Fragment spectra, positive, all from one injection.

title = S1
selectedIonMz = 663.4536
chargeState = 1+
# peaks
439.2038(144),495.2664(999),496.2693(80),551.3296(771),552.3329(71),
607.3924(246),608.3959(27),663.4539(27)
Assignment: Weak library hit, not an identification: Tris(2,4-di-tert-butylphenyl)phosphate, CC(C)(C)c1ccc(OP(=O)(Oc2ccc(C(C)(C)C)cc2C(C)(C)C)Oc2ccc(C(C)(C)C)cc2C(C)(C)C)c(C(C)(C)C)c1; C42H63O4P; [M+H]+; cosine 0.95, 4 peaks. No confident formula. Retention 59.0 min.

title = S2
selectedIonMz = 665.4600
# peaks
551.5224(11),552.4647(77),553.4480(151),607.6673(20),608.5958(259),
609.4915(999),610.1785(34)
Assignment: Best ion formula, uncertain: C42H64O4P+. The selected precursor is its M+2 isotope peak. Retention 59.1 min.

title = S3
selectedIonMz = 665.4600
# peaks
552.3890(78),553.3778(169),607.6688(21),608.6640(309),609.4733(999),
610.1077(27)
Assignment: Ion formula C42H64O4P+; adduct and structure open. The selected precursor is its M+2 isotope peak. Retention 60.1 min.

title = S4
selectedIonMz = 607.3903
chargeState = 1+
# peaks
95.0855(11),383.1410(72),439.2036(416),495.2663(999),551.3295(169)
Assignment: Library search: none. No confident formula. Retention 60.1 min.

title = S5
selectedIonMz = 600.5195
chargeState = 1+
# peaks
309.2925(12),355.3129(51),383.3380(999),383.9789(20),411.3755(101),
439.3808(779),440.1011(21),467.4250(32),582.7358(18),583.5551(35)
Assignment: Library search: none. No confident formula. Retention 60.7 min.

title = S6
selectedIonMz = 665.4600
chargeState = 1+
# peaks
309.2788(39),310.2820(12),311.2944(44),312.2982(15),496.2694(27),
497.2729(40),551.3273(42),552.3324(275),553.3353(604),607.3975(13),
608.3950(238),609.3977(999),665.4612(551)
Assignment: Best ion formula, uncertain: C42H64O4P+. The selected precursor is its M+2 isotope peak. Retention 61.1 min.

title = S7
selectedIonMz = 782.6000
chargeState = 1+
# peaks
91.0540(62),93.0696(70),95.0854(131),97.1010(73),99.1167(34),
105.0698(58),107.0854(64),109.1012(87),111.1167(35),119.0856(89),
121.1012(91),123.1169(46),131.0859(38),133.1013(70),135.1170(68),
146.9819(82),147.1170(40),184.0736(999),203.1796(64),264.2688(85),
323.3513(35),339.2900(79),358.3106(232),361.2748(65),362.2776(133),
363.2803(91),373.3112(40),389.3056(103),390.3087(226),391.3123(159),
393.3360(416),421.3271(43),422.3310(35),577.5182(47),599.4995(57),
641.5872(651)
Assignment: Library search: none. No confident formula. By mass alone: 135.1170 C10H15+, 133.1013 C10H13+, 121.1012 C9H13+, 119.0856 C9H11+, 109.1012 C8H13+, 97.1010 C7H13+, 95.0854 C7H11+, 93.0696 C7H9+. Retention 61.4 min.

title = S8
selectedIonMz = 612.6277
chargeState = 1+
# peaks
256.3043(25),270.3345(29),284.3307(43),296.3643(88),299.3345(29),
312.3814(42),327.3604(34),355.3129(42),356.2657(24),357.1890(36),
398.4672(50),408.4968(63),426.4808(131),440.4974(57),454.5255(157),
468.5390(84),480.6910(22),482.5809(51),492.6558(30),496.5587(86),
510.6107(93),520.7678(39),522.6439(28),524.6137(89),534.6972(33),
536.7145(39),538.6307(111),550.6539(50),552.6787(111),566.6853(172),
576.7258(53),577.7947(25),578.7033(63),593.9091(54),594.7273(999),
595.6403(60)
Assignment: Likely inorganic or metal-containing ion. Confidence 0.65. Retention 61.6 min.

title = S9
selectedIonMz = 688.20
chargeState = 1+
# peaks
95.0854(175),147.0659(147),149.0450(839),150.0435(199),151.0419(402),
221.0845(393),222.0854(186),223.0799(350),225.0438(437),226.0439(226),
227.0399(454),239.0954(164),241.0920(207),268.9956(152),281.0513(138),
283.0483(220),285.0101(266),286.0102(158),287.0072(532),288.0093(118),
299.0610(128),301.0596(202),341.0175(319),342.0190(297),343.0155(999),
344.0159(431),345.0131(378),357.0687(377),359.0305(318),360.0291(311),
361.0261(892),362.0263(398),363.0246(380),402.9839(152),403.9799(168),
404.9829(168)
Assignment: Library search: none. No confident formula. By mass alone: 95.0854 C7H11+. Retention 62.0 min.

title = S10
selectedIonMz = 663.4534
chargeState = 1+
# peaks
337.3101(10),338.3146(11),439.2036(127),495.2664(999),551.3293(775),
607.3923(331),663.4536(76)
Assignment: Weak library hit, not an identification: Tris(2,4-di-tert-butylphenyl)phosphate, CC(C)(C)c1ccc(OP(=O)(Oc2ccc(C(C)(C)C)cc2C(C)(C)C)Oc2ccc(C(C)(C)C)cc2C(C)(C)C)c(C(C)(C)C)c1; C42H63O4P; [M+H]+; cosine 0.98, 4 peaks. No confident formula. Retention 62.0 min.

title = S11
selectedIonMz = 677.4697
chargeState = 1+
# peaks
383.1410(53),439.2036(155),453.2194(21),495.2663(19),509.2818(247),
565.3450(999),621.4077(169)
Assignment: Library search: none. No confident formula. Retention 62.3 min.

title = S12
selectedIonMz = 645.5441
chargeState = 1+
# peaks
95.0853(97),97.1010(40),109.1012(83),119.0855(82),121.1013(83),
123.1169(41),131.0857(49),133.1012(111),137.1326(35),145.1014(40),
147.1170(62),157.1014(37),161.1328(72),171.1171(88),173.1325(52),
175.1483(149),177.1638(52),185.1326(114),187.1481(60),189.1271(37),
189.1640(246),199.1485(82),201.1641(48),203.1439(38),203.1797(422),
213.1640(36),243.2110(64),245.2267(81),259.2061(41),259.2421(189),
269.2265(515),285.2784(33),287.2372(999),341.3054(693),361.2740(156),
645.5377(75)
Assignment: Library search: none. No confident formula. By mass alone: 171.1171 C13H15+, 161.1328 C12H17+, 147.1170 C11H15+, 133.1012 C10H13+, 121.1013 C9H13+, 119.0855 C9H11+, 109.1012 C8H13+, 95.0853 C7H11+. Retention 62.4 min.

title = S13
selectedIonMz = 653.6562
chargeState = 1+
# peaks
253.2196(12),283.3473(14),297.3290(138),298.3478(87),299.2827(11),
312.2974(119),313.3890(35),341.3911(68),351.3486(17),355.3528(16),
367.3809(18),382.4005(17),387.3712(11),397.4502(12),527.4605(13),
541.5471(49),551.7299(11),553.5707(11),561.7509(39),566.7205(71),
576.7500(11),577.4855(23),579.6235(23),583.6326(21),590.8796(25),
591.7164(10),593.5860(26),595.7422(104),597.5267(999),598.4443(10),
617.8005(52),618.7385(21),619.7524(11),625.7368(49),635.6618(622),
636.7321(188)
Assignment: Likely inorganic or metal-containing ion. Confidence 0.65. Retention 62.5 min.

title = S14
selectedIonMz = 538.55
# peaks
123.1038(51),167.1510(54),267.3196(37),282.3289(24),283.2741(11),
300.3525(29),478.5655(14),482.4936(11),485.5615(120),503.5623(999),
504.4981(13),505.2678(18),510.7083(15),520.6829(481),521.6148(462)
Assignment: Likely inorganic or metal-containing ion. Confidence 0.65. Retention 63.1 min.

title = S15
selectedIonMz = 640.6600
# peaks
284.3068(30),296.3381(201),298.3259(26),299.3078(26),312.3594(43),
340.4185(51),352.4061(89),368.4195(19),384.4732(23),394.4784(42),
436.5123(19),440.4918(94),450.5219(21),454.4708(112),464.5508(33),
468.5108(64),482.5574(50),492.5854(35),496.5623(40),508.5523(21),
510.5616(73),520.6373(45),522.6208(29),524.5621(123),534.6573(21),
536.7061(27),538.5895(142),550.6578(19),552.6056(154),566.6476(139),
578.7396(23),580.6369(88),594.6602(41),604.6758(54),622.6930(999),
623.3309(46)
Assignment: Likely inorganic or metal-containing ion. Confidence 0.65. Retention 63.6 min.

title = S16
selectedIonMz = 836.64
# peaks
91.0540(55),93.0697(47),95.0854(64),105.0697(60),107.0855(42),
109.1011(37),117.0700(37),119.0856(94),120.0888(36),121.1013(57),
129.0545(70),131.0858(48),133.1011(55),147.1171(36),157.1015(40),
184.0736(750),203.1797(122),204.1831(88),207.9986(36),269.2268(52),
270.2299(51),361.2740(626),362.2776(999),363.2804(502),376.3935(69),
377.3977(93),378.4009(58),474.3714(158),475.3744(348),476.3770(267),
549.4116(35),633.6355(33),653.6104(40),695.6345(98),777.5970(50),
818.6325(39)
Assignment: Best ion formula, uncertain: C49H89NO7P+. The selected precursor is its M+2 isotope peak. Confidence 0.51. Retention 64.0 min.

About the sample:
Species: Homo sapiens
Mass spectrometer: LTQ Orbitrap Velos
Method: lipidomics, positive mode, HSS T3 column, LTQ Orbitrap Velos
Time: 36 h
Material: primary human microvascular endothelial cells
Extract: MPLEx chloroform phase (lipids)
Treatment: mock infection
Title: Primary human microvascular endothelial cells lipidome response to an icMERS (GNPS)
Keywords: omics, lipidomics, MERS-CoV
Accession: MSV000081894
